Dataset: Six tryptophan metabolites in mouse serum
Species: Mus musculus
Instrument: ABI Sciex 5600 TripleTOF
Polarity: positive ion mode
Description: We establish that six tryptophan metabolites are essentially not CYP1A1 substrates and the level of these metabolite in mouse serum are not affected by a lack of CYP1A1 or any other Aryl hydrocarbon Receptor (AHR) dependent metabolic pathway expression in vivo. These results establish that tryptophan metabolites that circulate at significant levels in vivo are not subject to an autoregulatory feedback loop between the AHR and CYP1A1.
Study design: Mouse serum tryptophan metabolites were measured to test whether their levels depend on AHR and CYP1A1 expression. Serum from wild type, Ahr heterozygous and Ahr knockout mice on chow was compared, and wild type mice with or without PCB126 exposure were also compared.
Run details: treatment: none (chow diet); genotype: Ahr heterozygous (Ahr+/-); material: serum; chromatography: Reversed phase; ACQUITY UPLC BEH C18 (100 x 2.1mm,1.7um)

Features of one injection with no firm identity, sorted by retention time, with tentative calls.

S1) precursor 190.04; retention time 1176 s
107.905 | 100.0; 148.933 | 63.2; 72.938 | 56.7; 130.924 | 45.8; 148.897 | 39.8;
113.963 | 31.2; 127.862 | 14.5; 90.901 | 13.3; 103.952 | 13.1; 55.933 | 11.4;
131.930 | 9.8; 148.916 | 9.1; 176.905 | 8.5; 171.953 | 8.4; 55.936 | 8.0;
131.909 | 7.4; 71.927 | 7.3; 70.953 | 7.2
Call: Likely inorganic or metal-containing ion. (p = 0.80)

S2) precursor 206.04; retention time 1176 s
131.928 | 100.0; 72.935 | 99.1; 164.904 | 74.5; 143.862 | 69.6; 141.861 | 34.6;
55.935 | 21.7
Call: Likely inorganic or metal-containing ion. (p = 0.80)

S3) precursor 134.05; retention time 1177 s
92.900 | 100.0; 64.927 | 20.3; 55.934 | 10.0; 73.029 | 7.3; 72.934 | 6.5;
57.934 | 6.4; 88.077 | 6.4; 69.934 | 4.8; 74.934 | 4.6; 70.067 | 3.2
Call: Likely inorganic or metal-containing ion. (p = 0.80)

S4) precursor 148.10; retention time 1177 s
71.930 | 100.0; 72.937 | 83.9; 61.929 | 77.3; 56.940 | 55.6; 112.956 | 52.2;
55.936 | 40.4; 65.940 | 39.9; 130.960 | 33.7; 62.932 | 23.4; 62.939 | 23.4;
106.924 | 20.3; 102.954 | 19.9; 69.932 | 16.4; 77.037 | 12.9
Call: Likely inorganic or metal-containing ion. (p = 0.80)

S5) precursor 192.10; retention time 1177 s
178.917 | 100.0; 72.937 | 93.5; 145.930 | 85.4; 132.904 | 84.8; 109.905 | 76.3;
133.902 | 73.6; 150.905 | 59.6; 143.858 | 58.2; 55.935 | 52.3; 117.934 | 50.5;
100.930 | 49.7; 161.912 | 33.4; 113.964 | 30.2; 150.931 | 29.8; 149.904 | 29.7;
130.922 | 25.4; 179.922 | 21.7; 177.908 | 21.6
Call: Likely inorganic or metal-containing ion. A better scan would help confirm this. (p = 0.78)

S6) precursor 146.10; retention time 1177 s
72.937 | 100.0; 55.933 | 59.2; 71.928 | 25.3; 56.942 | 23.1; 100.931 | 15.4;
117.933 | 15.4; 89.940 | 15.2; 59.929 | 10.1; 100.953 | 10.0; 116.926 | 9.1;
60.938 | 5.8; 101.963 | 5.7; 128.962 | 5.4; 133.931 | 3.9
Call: Likely inorganic or metal-containing ion. (p = 0.80)

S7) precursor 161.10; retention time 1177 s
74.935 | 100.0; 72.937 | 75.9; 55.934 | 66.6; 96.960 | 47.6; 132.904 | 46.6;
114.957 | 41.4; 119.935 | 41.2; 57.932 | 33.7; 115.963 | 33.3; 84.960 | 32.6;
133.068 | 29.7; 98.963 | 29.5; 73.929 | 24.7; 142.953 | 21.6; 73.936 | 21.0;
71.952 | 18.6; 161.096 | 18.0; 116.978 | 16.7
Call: Likely inorganic or metal-containing ion. (p = 0.80)

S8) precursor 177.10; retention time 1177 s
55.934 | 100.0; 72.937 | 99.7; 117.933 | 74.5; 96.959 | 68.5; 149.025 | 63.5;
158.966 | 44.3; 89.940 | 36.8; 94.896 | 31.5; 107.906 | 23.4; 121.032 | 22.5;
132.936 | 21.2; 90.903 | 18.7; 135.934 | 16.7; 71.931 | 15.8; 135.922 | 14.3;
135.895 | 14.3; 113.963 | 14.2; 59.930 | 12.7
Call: Likely inorganic or metal-containing ion. A better scan would help confirm this. (p = 0.78)

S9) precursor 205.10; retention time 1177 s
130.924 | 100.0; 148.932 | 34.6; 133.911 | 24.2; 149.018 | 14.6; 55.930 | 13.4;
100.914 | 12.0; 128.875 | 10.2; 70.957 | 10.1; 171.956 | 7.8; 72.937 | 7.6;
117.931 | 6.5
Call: Likely inorganic or metal-containing ion. (p = 0.80)

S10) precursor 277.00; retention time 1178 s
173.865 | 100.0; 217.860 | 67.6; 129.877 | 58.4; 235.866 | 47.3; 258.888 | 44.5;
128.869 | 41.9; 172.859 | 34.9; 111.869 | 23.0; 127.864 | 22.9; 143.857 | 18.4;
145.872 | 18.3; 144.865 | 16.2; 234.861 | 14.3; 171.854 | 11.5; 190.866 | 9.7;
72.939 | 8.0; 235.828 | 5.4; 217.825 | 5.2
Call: Likely inorganic or metal-containing ion. (p = 0.80)

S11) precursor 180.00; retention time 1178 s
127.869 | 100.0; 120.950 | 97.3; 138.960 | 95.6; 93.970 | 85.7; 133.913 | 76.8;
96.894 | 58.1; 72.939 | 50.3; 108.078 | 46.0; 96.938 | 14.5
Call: Likely inorganic or metal-containing ion. A better scan would help confirm this. (p = 0.78)

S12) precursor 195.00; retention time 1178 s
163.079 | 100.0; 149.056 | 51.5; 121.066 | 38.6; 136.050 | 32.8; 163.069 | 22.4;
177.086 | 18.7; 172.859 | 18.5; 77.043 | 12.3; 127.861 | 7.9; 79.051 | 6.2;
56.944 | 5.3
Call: Likely inorganic or metal-containing ion. A better scan would help confirm this. (p = 0.78)

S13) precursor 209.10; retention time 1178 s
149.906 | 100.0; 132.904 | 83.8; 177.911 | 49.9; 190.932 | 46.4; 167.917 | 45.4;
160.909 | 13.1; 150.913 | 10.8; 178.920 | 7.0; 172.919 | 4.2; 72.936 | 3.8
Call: Likely inorganic or metal-containing ion. (p = 0.80)

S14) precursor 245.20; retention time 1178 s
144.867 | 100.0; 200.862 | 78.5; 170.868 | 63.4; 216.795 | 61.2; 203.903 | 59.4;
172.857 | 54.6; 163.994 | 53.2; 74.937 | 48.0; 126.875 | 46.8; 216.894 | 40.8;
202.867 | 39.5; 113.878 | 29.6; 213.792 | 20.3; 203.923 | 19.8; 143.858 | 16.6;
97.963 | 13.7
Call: Likely inorganic or metal-containing ion. A better scan would help confirm this. (p = 0.78)

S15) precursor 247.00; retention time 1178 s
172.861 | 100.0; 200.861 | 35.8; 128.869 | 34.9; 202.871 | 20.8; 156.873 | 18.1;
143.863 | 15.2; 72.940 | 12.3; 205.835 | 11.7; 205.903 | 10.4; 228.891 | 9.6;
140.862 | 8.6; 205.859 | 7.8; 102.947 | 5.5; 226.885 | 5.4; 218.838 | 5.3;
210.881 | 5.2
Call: Likely inorganic or metal-containing ion. (p = 0.80)
